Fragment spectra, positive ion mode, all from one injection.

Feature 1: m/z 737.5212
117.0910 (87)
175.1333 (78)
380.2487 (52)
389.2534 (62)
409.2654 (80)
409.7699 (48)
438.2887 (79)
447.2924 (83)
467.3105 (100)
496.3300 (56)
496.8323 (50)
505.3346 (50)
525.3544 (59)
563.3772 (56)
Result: Best ion formula, uncertain: C41H74N2O7P+. This scan alone may not settle the call. (p = 0.71). RT 611 s.
Assigned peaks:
563.3772 C28H56N2O7P+ (C13H18 lost)
505.3346 C26H50O7P+
447.2924 C23H44O6P+
409.2654 C22H38N2O3P+
175.1333 C9H19O3+
117.0910 C6H13O2+

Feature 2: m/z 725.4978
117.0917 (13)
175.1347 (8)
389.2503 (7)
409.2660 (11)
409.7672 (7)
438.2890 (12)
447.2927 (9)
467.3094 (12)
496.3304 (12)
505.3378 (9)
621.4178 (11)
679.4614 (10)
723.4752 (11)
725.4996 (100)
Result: Precursor loses C2H6O to 679.4614. Formula: undetermined. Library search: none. RT 587 s.

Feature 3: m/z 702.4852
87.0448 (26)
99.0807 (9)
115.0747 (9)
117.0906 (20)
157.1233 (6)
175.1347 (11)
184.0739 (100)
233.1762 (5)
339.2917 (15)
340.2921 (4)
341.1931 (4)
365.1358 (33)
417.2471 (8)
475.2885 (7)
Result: By mass alone: 87.0448 C4H7O2+. Candidate ion formulas, none certain: C41H69NO6P+ (100% of fragment height). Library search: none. RT 564 s.

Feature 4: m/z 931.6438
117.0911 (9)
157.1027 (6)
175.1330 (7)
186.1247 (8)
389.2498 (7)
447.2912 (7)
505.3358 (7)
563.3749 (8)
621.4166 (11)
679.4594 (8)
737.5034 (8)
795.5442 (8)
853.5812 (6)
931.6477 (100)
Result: Formula: undetermined. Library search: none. RT 648 s.

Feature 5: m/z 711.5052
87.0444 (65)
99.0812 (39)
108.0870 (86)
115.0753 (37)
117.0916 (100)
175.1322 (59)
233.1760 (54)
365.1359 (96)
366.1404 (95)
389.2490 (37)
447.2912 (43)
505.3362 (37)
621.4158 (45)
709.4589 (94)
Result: By mass alone: 87.0444 C4H7O2+. Formula: undetermined. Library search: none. RT 565 s.

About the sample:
Species: Homo sapiens
Acquired on: maXis
Preparation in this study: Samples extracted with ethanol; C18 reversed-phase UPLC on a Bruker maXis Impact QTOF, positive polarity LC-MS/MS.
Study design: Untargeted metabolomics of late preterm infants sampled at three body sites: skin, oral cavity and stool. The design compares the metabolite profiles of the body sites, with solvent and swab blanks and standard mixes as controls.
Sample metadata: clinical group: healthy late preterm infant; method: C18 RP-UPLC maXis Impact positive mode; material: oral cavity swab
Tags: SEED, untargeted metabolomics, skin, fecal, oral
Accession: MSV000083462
